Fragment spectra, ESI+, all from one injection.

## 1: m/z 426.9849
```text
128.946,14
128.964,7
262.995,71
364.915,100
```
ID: Likely inorganic or metal-containing ion. A better scan would help confirm this. Confidence 0.54. It comes off at 0.4 min.

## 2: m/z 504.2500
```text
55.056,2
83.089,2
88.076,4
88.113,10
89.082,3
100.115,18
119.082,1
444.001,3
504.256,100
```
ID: By mass alone: 88.113 C5H14N+, 88.076 C4H10NO+. No confident formula. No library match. It comes off at 0.7 min.

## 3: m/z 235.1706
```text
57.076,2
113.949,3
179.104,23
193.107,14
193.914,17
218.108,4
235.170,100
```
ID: Ion formula probably C15H23O2+. A better scan would help confirm this. It comes off at 0.8 min.

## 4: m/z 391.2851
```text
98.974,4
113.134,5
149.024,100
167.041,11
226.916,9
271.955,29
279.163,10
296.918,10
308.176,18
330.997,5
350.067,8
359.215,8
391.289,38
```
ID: Ion C24H39O4+, likely [M+H]+ of C24H38O4; structure open. Confidence 0.84. It comes off at 0.8 min.
Fragment ions: 391.289 C24H39O4+ precursor; 149.024 C8H5O3+

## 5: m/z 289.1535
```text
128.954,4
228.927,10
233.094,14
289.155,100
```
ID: Ion formula C12H27NaO4P+; adduct and structure open. Another ion of the same compound would help confirm this. It comes off at 1.2 min.

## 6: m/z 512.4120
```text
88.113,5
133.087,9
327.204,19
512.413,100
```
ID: Ion formula probably C26H58NO8+. A better scan would help confirm this. Confidence 0.72. It comes off at 2.3 min.
Fragment ions: 512.413 C26H58NO8+ precursor; 327.204 C14H31O8+; 133.087 C6H13O3+

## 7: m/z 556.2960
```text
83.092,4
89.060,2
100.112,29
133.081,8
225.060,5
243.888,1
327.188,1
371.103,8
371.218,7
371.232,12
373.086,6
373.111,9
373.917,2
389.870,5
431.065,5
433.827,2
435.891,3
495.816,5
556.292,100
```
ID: By mass alone: 100.112 C6H14N+, 89.060 C4H9O2+. No confident formula. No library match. It comes off at 2.8 min.

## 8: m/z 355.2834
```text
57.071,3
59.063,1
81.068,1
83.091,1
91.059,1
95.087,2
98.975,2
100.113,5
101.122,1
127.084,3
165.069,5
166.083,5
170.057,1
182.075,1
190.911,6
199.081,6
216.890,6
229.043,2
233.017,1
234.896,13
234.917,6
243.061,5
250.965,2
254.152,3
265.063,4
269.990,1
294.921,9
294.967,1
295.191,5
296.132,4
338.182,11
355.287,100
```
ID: Ion formula probably C21H39O4+. The call may need more than this one scan. It comes off at 2.8 min.

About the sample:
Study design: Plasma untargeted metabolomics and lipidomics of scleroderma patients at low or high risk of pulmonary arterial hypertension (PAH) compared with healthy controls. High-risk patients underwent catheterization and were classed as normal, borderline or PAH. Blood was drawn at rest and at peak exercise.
Run type: standard
Material: lipid standards
Method: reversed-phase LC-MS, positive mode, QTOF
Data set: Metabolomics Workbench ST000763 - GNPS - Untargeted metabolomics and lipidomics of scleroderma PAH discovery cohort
